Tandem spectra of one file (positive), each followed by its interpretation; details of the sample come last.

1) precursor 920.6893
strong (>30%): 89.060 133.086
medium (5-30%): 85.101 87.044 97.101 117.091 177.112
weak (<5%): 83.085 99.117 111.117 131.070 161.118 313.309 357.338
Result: Tentatively CCCCCCCCCCCCCCCCOCCOCCOCCOCCOCCOCCOCCOCCOCCOCCOCCOCCOCCOCCOCCO or a related isomer (C46H94O16, [M+NH4]+). Likely class: Organooxygen compounds. (p = 0.51). It comes off at 11.8 min.
Peaks: 83.085 C6H11+; 85.101 C6H13+; 87.044 C4H7O2+; 89.060 C4H9O2+; 97.101 C7H13+; 111.117 C8H15+; 117.091 C6H13O2+; 131.070 C6H11O3+; 177.112 C8H17O4+
Chance of each structure for C46H94O16 [M+NH4]+: CCCCCCCCCCCCCCCCOCCOCCOCCOCCOCCOCCOCCOCCOCCOCCOCCOCCOCCOCCOCCO: 37%; not listed: 63%

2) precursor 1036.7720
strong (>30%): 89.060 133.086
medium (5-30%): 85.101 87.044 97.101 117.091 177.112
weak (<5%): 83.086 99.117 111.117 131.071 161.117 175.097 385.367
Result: Ion C52H110NO18+, likely [M+NH4]+ of C52H106O18; structure open. (p = 0.84). It comes off at 12.5 min.
Peaks: 83.086 C6H11+; 85.101 C6H13+; 87.044 C4H7O2+; 89.060 C4H9O2+; 97.101 C7H13+; 117.091 C6H13O2+; 131.071 C6H11O3+; 177.112 C8H17O4+
Chance of each structure for C52H106O18 [M+NH4]+: CCCCCCCCCCCCCCCCCCOCCOCCOCCOCCOCCOCCOCCOCCOCCOCCOCCOCCOCCOCCOCCOCCOCCO: 48%; not listed: 52%

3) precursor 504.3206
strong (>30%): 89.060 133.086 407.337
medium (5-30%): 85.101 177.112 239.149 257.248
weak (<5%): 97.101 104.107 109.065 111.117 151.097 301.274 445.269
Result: Likely C12-alkyl-5-ethoxy-sulfate, CCCCCCCCCCCCOCCOCCOCCOCCOCCOS(=O)(=O)O or a close isomer (C22H46O9S, [M+NH4]+). Likely class: Organic sulfuric acids and derivatives. (p = 0.74). It comes off at 10.4 min.
Peaks: 85.101 C6H13+; 89.060 C4H9O2+; 97.101 C7H13+; 177.112 C8H17O4+; 239.149 C10H23O6+; 257.248 C16H33O2+; 407.337 C22H47O6+
Chance of each structure for C22H46O9S [M+NH4]+: C12-alkyl-5-ethoxy-sulfate, CCCCCCCCCCCCOCCOCCOCCOCCOCCOS(=O)(=O)O: 74%; not listed: 26%

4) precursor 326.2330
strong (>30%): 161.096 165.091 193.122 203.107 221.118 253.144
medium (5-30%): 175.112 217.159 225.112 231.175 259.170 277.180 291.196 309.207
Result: Ion C18H32NO4+, likely [M+NH4]+ of C18H28O4; structure open. (p = 0.87). It comes off at 10.5 min.
Peaks: 161.096 C11H13O+; 165.091 C10H13O2+; 175.112 C12H15O+; 193.122 C12H17O2+; 217.159 C15H21O+; 225.112 C12H17O4+; 231.175 C16H23O+; 253.144 C14H21O4+; 259.170 C17H23O2+; 277.180 C17H25O3+; 291.196 C18H27O3+

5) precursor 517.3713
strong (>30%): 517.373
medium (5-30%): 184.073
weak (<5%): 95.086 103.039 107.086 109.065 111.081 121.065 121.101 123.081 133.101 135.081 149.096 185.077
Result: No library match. Formula: undetermined. Fragments with one fitting formula: 149.096 C10H13O+, 121.065 C8H9O+, 111.081 C7H11O+, 109.065 C7H9O+, 107.086 C8H11+, 103.039 C4H7O3+, 95.086 C7H11+. It comes off at 10.6 min.

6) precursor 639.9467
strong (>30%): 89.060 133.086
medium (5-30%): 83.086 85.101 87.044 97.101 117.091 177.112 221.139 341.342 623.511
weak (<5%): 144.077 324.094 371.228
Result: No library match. Formula: undetermined. Fragments with one fitting formula: 117.091 C6H13O2+, 97.101 C7H13+, 89.060 C4H9O2+, 87.044 C4H7O2+, 85.101 C6H13+, 83.086 C6H11+. Often a marker: 89.060 (polyethylene glycol unit); isomers are possible. It comes off at 12.6 min.

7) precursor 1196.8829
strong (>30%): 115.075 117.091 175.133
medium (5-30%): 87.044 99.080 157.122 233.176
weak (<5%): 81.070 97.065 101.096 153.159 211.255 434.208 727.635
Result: Tentatively CC(O)COC(C)COC(C)COC(C)COC(C)COC(C)COC(C)COC(C)COC(C)COC(C)COC(C)COC(C)COC(C)COC(C)COC(C)COC(C)COC(C)COC(C)COC(C)COC(C)CO (C60H122O21, [M+NH4]+). (p = 0.65). It comes off at 11.4 min.
Peaks: 81.070 C6H9+; 87.044 C4H7O2+; 97.065 C6H9O+; 99.080 C6H11O+; 101.096 C6H13O+; 115.075 C6H11O2+; 117.091 C6H13O2+; 157.122 C9H17O2+; 175.133 C9H19O3+
Chance of each structure for C60H122O21 [M+NH4]+: CC(O)COC(C)COC(C)COC(C)COC(C)COC(C)COC(C)COC(C)COC(C)COC(C)COC(C)COC(C)COC(C)COC(C)COC(C)COC(C)COC(C)COC(C)COC(C)COC(C)CO: 65%; not listed: 35%

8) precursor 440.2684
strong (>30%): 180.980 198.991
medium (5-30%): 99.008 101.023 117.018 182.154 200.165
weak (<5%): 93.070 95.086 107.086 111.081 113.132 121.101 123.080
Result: Tentatively Docusate, CCCCC(CC)COC(=O)CC(C(=O)OCC(CC)CCCC)S(=O)(=O)O (C20H38O7S, [M+NH4]+). Likely class: Fatty Acyls. (p = 0.62). It comes off at 10.4 min.
Peaks: 93.070 C7H9+; 95.086 C7H11+; 99.008 C4H3O3+; 101.023 C4H5O3+; 111.081 C7H11O+; 113.132 C8H17+; 117.018 C4H5O4+; 180.980 C4H5O6S+; 182.154 C11H20NO+; 198.991 C4H7O7S+; 200.165 C11H22NO2+
Chance of each structure for C20H38O7S [M+NH4]+: Docusate, CCCCC(CC)COC(=O)CC(C(=O)OCC(CC)CCCC)S(=O)(=O)O: 62%; 1,4-di(octan-3-yloxy)-1,4-dioxobutane-2-sulfonic acid, CCCCCC(CC)OC(=O)CC(C(=O)OC(CC)CCCCC)S(=O)(=O)O: 4%; 1,4-dioctoxy-1,4-dioxobutane-2-sulfonic acid, CCCCCCCCOC(=O)CC(C(=O)OCCCCCCCC)S(=O)(=O)O: 3%; not listed: 31%

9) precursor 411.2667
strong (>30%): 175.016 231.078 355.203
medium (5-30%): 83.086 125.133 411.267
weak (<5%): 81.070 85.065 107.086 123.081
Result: Tentative composition C23H40O4P+. (p = 0.57). It comes off at 11.6 min.
Peaks: 83.086 C6H11+; 125.133 C9H17+; 175.016 C6H8O4P+; 231.078 C10H16O4P+; 355.203 C19H32O4P+; 411.267 precursor
Chance of each structure for C23H39O4P [M+H]+: CCCCOP(=O)(OCCCC)Oc1ccc(C2CCC(CCC)CC2)cc1 (in silico): 15%; not listed: 85%

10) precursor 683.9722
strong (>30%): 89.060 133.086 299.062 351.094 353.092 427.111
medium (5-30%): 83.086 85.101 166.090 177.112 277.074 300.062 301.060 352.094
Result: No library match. Formula: undetermined. Fragments with one fitting formula: 89.060 C4H9O2+, 85.101 C6H13+, 83.086 C6H11+. Often a marker: 89.060 (polyethylene glycol unit); isomers are possible. It comes off at 12.7 min.

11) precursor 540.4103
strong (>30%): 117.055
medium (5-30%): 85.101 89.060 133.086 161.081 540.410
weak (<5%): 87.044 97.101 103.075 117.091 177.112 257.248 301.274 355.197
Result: Likely CCCCCCCCCCCCOCCOCCOCCOCCOCCOCCOCC(=O)OC or a close isomer (C27H54O9, [M+NH4]+). Likely class: Carboxylic acids and derivatives. (p = 0.74). It comes off at 11.1 min.
Peaks: 85.101 C6H13+; 89.060 C4H9O2+; 117.055 C5H9O3+; 161.081 C7H13O4+; 177.112 C8H17O4+; 540.410 precursor
Chance of each structure for C27H54O9 [M+NH4]+: CCCCCCCCCCCCOCCOCCOCCOCCOCCOCCOCC(=O)OC: 74%; not listed: 26%

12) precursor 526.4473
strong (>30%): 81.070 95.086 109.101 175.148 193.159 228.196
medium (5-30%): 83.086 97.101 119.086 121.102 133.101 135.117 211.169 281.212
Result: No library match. Formula: undetermined. Fragments with one fitting formula: 135.117 C10H15+, 119.086 C9H11+, 109.101 C8H13+, 97.101 C7H13+, 95.086 C7H11+, 83.086 C6H11+, 81.070 C6H9+. It comes off at 11.8 min.

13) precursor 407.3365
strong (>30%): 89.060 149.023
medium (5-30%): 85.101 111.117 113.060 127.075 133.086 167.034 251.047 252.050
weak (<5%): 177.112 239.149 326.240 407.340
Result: Composition C22H47O6+; not identified further. It comes off at 10.9 min.

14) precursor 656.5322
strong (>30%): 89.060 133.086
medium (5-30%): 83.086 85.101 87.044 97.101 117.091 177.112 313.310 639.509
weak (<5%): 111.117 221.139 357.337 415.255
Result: Tentatively CCCCCCCCCCCCCCCCOCCOCCOCCOCCOCCOCCOCCOCCOCCO or a related isomer (C34H70O10, [M+NH4]+). Likely class: Organooxygen compounds. (p = 0.67). It comes off at 11.9 min.
Peaks: 83.086 C6H11+; 85.101 C6H13+; 87.044 C4H7O2+; 97.101 C7H13+; 111.117 C8H15+; 117.091 C6H13O2+; 313.310 C20H41O2+
Chance of each structure for C34H70O10 [M+NH4]+: CCCCCCCCCCCCCCCCOCCOCCOCCOCCOCCOCCOCCOCCOCCO: 67%; not listed: 33%

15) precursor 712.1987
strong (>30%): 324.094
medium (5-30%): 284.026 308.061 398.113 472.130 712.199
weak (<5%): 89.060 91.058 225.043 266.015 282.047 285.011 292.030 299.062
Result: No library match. Candidate ion formulas, none certain: C24H42NO21S+, score 0.30. It comes off at 12.2 min.

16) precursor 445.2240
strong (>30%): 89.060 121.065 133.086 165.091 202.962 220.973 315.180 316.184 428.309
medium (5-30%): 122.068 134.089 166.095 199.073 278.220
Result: Tentatively Docusate, CCCCC(CC)COC(=O)CC(C(=O)OCC(CC)CCCC)S(=O)(=O)O or a related isomer (C20H38O7S, [M+Na]+). A better scan would help confirm this. (p = 0.56). It comes off at 10.4 min.
Peaks: 89.060 C4H9O2+; 121.065 C8H9O+; 165.091 C10H13O2+; 202.962 C4H4NaO6S+; 220.973 C4H6NaO7S+; 315.180 C16H27O6+
Chance of each structure for C20H38O7S [M+Na]+: Docusate, CCCCC(CC)COC(=O)CC(C(=O)OCC(CC)CCCC)S(=O)(=O)O: 25%; 1,4-di(octan-3-yloxy)-1,4-dioxobutane-2-sulfonic acid, CCCCCC(CC)OC(=O)CC(C(=O)OC(CC)CCCCC)S(=O)(=O)O: 4%; 1,4-di(octan-2-yloxy)-1,4-dioxobutane-2-sulfonic acid, CCCCCCC(C)OC(=O)CC(C(=O)OC(C)CCCCCC)S(=O)(=O)O: 3%; CCCCCC(C)(C)OC(=O)CC(C(=O)OC(C)(C)CCCCC)S(=O)(=O)O: 3%; not listed: 65%

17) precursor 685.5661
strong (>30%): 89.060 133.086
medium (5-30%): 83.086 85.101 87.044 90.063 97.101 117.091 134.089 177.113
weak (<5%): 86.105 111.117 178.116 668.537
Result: Tentatively CCCCCCCCCCCCCCCCCCOCCOCCOCCOCCOCCOCCOCCOCCOCCO or a related isomer (C36H74O10, [M+NH4]+). Likely class: Organooxygen compounds. The selected precursor is its M+1 isotope peak. (p = 0.50). It comes off at 12.6 min.

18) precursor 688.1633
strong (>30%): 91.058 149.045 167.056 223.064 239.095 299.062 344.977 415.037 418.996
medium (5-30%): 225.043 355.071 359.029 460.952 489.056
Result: Likely siloxane background ion. (p = 0.95). It comes off at 12.0 min.

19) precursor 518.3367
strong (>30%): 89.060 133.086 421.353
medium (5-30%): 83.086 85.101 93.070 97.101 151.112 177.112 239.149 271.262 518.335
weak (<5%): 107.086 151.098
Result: Tentatively CCCCCCCCCCCCCOCCOCCOCCOCCOCCOS(=O)(=O)O or a related isomer (C23H48O9S, [M+NH4]+). Likely class: Organic sulfuric acids and derivatives. (p = 0.70). It comes off at 11.8 min.
Peaks: 83.086 C6H11+; 85.101 C6H13+; 89.060 C4H9O2+; 93.070 C7H9+; 97.101 C7H13+; 107.086 C8H11+; 151.112 C10H15O+; 177.112 C8H17O4+; 239.149 C10H23O6+; 271.262 C17H35O2+; 421.353 C23H49O6+; 518.335 precursor
Chance of each structure for C23H48O9S [M+NH4]+: CCCCCCCCCCCCCOCCOCCOCCOCCOCCOS(=O)(=O)O: 70%; not listed: 30%

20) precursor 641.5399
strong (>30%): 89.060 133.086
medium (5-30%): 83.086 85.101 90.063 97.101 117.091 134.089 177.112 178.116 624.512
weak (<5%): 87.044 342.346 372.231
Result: Ion C34H74NO9+, likely [M+NH4]+ of C34H70O9; structure open. Likely class: Organooxygen compounds. The selected precursor is its M+1 isotope peak. (p = 0.83). It comes off at 12.6 min.

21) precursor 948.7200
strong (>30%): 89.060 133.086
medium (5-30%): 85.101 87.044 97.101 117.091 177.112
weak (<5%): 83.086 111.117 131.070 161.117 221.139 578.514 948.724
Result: Ion C48H102NO16+, likely [M+NH4]+ of C48H98O16; structure open. (p = 0.89). It comes off at 12.5 min.
Peaks: 83.086 C6H11+; 85.101 C6H13+; 87.044 C4H7O2+; 89.060 C4H9O2+; 97.101 C7H13+; 117.091 C6H13O2+; 177.112 C8H17O4+; 948.724 precursor
Chance of each structure for C48H98O16 [M+NH4]+: CCCCCCCCCCCCCCCCCCOCCOCCOCCOCCOCCOCCOCCOCCOCCOCCOCCOCCOCCOCCOCCO: 48%; not listed: 52%

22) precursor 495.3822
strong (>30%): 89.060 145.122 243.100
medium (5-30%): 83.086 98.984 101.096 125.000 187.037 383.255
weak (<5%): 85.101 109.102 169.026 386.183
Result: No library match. Candidate ion formulas, none certain: C26H56O6P+, score 0.25; C31H52NaO3+, score 0.17. Fragments with one fitting formula: 145.122 C8H17O2+, 101.096 C6H13O+, 89.060 C4H9O2+, 83.086 C6H11+. Often a marker: 89.060 (polyethylene glycol unit); isomers are possible. It comes off at 12.1 min.

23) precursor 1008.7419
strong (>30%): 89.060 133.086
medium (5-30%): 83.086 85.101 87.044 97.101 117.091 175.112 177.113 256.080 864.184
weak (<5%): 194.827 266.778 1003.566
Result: Tentatively CCCCCCCCCCCCCCCCOCCOCCOCCOCCOCCOCCOCCOCCOCCOCCOCCOCCOCCOCCOCCOCCOCCO or a related isomer (C50H102O18, [M+NH4]+). (p = 0.54). It comes off at 11.7 min.
Peaks: 83.086 C6H11+; 85.101 C6H13+; 87.044 C4H7O2+; 89.060 C4H9O2+; 97.101 C7H13+; 117.091 C6H13O2+; 175.112 C12H15O+; 177.113 C8H17O4+
Chance of each structure for C50H102O18 [M+NH4]+: CCCCCCCCCCCCCCCCOCCOCCOCCOCCOCCOCCOCCOCCOCCOCCOCCOCCOCCOCCOCCOCCOCCO: 54%; not listed: 46%

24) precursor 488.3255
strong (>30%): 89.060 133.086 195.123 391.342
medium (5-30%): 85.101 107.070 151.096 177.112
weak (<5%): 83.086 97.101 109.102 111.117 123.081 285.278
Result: Likely CCCCCCCCCCCCCCOCCOCCOCCOCCOS(=O)(=O)O or a close isomer (C22H46O8S, [M+NH4]+). Likely class: Organic sulfuric acids and derivatives. (p = 0.74). It comes off at 12.8 min.
Peaks: 83.086 C6H11+; 85.101 C6H13+; 89.060 C4H9O2+; 107.070 C4H11O3+; 151.096 C6H15O4+; 177.112 C8H17O4+; 195.123 C8H19O5+; 391.342 C22H47O5+
Chance of each structure for C22H46O8S [M+NH4]+: CCCCCCCCCCCCCCOCCOCCOCCOCCOS(=O)(=O)O: 74%; not listed: 26%

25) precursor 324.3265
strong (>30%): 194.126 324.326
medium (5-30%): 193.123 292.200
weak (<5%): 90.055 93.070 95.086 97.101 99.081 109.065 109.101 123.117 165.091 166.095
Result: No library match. Formula: undetermined. Fragments with one fitting formula: 123.117 C9H15+, 109.101 C8H13+, 109.065 C7H9O+, 99.081 C6H11O+, 95.086 C7H11+, 93.070 C7H9+, 90.055 C3H8NO2+. It comes off at 10.8 min.

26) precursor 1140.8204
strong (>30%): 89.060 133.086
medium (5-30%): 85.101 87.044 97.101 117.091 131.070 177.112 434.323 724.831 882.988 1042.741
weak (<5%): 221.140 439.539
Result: Tentatively Polyethylene glycol cetyl ether, CCCCCCCCCCCCCCCCOCCOCCOCCOCCOCCOCCOCCOCCOCCOCCOCCOCCOCCOCCOCCOCCOCCOCCOCCOCCO or a related isomer (C56H114O21, [M+NH4]+). (p = 0.50). It comes off at 11.7 min.
Peaks: 85.101 C6H13+; 87.044 C4H7O2+; 89.060 C4H9O2+; 97.101 C7H13+; 117.091 C6H13O2+; 131.070 C6H11O3+; 177.112 C8H17O4+
Chance of each structure for C56H114O21 [M+NH4]+: Polyethylene glycol cetyl ether, CCCCCCCCCCCCCCCCOCCOCCOCCOCCOCCOCCOCCOCCOCCOCCOCCOCCOCCOCCOCCOCCOCCOCCOCCOCCO: 37%; not listed: 63%

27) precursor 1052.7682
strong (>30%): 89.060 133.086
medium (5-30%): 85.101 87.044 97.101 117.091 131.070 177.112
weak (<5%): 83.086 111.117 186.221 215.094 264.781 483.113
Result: Tentatively CCCCCCCCCCCCCCCCOCCOCCOCCOCCOCCOCCOCCOCCOCCOCCOCCOCCOCCOCCOCCOCCOCCOCCO or a related isomer (C52H106O19, [M+NH4]+). Likely class: Organooxygen compounds. (p = 0.68). It comes off at 11.7 min.
Peaks: 83.086 C6H11+; 85.101 C6H13+; 87.044 C4H7O2+; 89.060 C4H9O2+; 97.101 C7H13+; 111.117 C8H15+; 117.091 C6H13O2+; 131.070 C6H11O3+; 177.112 C8H17O4+
Chance of each structure for C52H106O19 [M+NH4]+: CCCCCCCCCCCCCCCCOCCOCCOCCOCCOCCOCCOCCOCCOCCOCCOCCOCCOCCOCCOCCOCCOCCOCCO: 68%; not listed: 32%

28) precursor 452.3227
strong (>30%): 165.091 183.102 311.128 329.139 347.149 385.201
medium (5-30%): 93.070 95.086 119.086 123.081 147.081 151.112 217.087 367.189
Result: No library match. Formula: undetermined. Fragments with one fitting formula: 165.091 C10H13O2+, 151.112 C10H15O+, 119.086 C9H11+, 95.086 C7H11+, 93.070 C7H9+. It comes off at 10.4 min.

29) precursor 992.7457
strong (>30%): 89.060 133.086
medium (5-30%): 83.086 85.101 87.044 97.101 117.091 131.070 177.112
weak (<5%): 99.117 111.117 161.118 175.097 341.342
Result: Tentatively CCCCCCCCCCCCCCCCCCOCCOCCOCCOCCOCCOCCOCCOCCOCCOCCOCCOCCOCCOCCOCCOCCO or a related isomer (C50H102O17, [M+NH4]+). (p = 0.53). It comes off at 12.5 min.
Peaks: 83.086 C6H11+; 85.101 C6H13+; 87.044 C4H7O2+; 89.060 C4H9O2+; 97.101 C7H13+; 111.117 C8H15+; 117.091 C6H13O2+; 131.070 C6H11O3+; 177.112 C8H17O4+
Chance of each structure for C50H102O17 [M+NH4]+: CCCCCCCCCCCCCCCCCCOCCOCCOCCOCCOCCOCCOCCOCCOCCOCCOCCOCCOCCOCCOCCOCCO: 53%; CC(C)CCCCCCCCCCCCCCCOCCOCCOCCOCCOCCOCCOCCOCCOCCOCCOCCOCCOCCOCCOCCOCCO: 4%; not listed: 43%

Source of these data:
Source given for the study: environmental samples
Mass spectrometer: Q Exactive
Preparation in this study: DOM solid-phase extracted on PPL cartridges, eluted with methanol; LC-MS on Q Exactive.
This injection: extract: PPL solid-phase extraction, methanol; setting: water depth 2 m; material: seawater dissolved organic matter (PPL extract)
Project: DOM - Patagonia Fjord
Accession: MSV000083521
